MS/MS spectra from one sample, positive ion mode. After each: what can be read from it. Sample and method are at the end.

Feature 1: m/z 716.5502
85.103 ... 125;
89.062 ... 245;
105.033 ... 77 = C7H5O+;
105.070 ... 69 = C8H9+;
115.077 ... 72;
131.072 ... 105;
133.086 ... 999 = C6H13O3+;
155.145 ... 91;
166.091 ... 80;
169.085 ... 72 = C9H13O3+;
177.111 ... 281 = C8H17O4+;
178.013 ... 78;
184.070 ... 224;
185.149 ... 71;
189.108 ... 68;
197.224 ... 136;
227.124 ... 76;
239.143 ... 119 = C17H19O+;
240.140 ... 68;
285.274 ... 103;
303.185 ... 72;
337.106 ... 209;
338.103 ... 77;
365.132 ... 149;
400.220 ... 76;
406.064 ... 70;
413.746 ... 79;
475.345 ... 75;
503.313 ... 99;
504.311 ... 98;
577.521 ... 68;
699.530 ... 159;
700.523 ... 141;
713.483 ... 98;
714.441 ... 74;
716.553 ... 297 = C36H78NO12+ precursor
Assignment: Ion C36H78NO12+, likely [M+NH4]+ of C36H74O12; structure open. Eluted at 8.3 min.
Possible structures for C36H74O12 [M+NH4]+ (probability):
- CCCCCCCCCCCCCCOCCOCCOCCOCCOCCOCCOCCOCCOCCOCCOCCO: 18%
- none of these: 82%

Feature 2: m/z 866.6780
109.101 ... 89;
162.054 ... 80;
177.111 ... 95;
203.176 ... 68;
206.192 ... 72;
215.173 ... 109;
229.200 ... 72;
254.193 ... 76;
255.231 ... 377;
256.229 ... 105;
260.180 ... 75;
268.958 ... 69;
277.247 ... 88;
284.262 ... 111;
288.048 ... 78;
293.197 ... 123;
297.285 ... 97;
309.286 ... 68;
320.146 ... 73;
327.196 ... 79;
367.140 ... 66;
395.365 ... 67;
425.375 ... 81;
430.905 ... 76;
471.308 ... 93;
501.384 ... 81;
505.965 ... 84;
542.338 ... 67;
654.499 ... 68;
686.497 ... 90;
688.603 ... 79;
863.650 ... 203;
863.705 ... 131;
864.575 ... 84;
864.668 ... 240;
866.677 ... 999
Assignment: Small ions: 109.101 C8H13+. Eluted at 11.8 min.

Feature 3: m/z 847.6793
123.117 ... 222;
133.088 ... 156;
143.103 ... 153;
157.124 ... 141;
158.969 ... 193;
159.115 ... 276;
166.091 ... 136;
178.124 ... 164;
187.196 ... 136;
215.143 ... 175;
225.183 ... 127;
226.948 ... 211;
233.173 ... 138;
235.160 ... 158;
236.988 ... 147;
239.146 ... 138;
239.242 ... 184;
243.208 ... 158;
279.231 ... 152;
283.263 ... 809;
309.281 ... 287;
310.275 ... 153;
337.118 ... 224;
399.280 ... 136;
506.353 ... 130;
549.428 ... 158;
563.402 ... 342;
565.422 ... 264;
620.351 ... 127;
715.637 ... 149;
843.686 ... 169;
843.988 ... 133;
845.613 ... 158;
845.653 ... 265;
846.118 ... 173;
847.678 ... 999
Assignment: Losses from the precursor: C5H8O4 to 715.637. Small ions: 123.117 C9H15+. Eluted at 13.0 min.

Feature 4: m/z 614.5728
104.007 ... 17;
111.078 ... 22;
113.061 ... 23;
133.088 ... 15;
134.092 ... 22;
147.117 ... 16;
150.026 ... 20;
151.146 ... 31;
162.999 ... 22;
186.132 ... 22;
187.134 ... 17;
215.154 ... 18;
227.198 ... 20;
232.914 ... 16;
233.023 ... 19;
237.003 ... 19;
239.092 ... 16;
275.159 ... 23;
275.268 ... 14;
301.173 ... 14;
302.056 ... 15;
308.940 ... 15;
309.278 ... 999 = C20H37O2+;
310.282 ... 387;
311.292 ... 162;
312.295 ... 23;
316.197 ... 15;
333.181 ... 15;
333.211 ... 17;
337.106 ... 45;
356.058 ... 15;
360.922 ... 19;
409.386 ... 15;
438.324 ... 15;
543.420 ... 19;
611.524 ... 21
Assignment: Ion C37H76NO5+, likely [M+NH4]+ of C37H72O5; structure open. Eluted at 12.5 min.

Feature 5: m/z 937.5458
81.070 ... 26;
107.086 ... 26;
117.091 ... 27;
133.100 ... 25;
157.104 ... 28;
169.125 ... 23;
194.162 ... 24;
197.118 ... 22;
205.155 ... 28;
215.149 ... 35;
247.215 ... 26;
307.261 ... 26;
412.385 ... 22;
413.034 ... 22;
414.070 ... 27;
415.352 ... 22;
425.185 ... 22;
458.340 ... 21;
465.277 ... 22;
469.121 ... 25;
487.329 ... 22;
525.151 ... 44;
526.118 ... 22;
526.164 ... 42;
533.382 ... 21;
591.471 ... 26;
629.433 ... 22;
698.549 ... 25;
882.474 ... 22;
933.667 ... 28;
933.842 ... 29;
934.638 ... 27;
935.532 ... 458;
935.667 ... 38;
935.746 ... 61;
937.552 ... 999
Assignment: Small ions: 133.100 C10H13+, 117.091 C6H13O2+, 107.086 C8H11+, 81.070 C6H9+. Eluted at 10.5 min.

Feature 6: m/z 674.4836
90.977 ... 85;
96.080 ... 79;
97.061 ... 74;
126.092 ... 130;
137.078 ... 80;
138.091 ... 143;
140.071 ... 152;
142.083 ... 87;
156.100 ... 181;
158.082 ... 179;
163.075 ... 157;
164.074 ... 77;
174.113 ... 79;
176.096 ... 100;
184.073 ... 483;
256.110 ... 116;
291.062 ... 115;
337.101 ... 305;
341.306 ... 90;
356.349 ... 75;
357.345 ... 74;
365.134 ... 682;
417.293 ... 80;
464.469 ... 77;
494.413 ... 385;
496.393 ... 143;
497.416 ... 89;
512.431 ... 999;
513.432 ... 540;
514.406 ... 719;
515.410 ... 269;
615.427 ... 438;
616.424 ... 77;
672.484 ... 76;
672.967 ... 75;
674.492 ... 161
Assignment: Losses from the precursor: C6H10O5 to 512.431. Small ions: 140.071 C7H10NO2+, 138.091 C8H12NO+, 126.092 C7H12NO+. Eluted at 8.5 min.

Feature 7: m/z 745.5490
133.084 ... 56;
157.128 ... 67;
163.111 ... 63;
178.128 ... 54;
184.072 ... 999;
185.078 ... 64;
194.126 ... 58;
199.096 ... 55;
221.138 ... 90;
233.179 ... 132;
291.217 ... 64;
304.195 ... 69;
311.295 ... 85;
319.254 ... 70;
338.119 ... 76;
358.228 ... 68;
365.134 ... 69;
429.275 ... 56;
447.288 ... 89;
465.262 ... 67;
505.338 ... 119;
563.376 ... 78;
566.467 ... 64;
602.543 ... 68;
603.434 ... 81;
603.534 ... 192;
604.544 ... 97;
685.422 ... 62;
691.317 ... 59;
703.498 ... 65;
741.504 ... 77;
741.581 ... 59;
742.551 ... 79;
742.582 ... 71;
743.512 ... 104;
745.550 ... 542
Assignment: Small ions: 163.111 C11H15O+. Eluted at 9.5 min.

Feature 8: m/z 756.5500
133.085 ... 28;
146.981 ... 239;
164.990 ... 20;
184.072 ... 999 = C5H15NO4P+;
184.110 ... 16;
185.075 ... 47;
203.178 ... 17;
284.871 ... 22;
301.212 ... 94;
308.184 ... 19;
335.217 ... 13;
337.102 ... 30;
338.103 ... 15;
361.273 ... 15;
364.288 ... 17;
399.284 ... 28;
401.297 ... 122;
402.289 ... 25;
442.253 ... 14;
478.345 ... 14;
551.497 ... 93;
552.514 ... 30;
573.482 ... 148;
574.480 ... 51 = C36H64NO4+;
575.498 ... 29;
613.552 ... 26;
695.470 ... 24;
697.477 ... 135 = C39H70O8P+ (C3H9N lost);
698.474 ... 62 = C38H69NO8P+ (C4H10 lost);
699.481 ... 27;
753.390 ... 13;
753.501 ... 17;
753.545 ... 35;
753.613 ... 17;
754.529 ... 44;
756.548 ... 229 = C42H79NO8P+ precursor
Assignment: Ion C42H79NO8P+, likely [M+H]+ of C42H78NO8P; structure open. Likely class: Glycerophospholipids. Eluted at 8.9 min.

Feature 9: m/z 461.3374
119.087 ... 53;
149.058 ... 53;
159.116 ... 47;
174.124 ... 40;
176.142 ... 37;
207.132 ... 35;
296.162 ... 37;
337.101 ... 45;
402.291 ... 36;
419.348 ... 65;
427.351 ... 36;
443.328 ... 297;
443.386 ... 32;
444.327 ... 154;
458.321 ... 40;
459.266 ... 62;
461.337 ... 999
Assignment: Losses from the precursor: H2O to 443.328, H2S to 427.351. Small ions: 159.116 C12H15+. Eluted at 10.2 min.

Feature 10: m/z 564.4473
95.086 ... 49 = C7H11+;
111.118 ... 83;
113.097 ... 50;
124.088 ... 43;
143.082 ... 46;
159.130 ... 53;
164.075 ... 43;
171.108 ... 41;
195.152 ... 43;
197.123 ... 58;
207.134 ... 91;
213.082 ... 38;
215.126 ... 62;
225.108 ... 41;
261.131 ... 40;
274.200 ... 41 = C14H28NO4+;
289.220 ... 39;
306.854 ... 40;
309.277 ... 999 = C20H37O2+;
310.278 ... 255;
311.296 ... 44;
336.254 ... 64;
348.209 ... 44;
351.191 ... 55;
351.332 ... 46;
365.143 ... 50;
372.281 ... 40;
380.350 ... 44;
425.336 ... 123;
448.311 ... 43;
448.402 ... 45;
449.316 ... 39;
485.343 ... 54;
507.350 ... 45;
561.405 ... 52;
562.406 ... 57
Assignment: [M+NH4]+ of C30H58O8; a weak lead is CCCCCCCCC=CCCCCCCCC(=O)OCCOCCOCCOCCOCCOCCO or something close to it. This scan alone may not settle the call. Eluted at 9.0 min.
Possible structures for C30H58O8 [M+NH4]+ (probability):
- CCCCCCCCC=CCCCCCCCC(=O)OCCOCCOCCOCCOCCOCCO: 55%
- none of these: 45%

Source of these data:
Source: Homo sapiens
Instrument: maXis
Study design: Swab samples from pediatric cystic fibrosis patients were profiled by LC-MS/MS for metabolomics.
Method: maXis LC-MS/MS
Clinical group: pediatric cystic fibrosis
Project: Pediatric CF samples
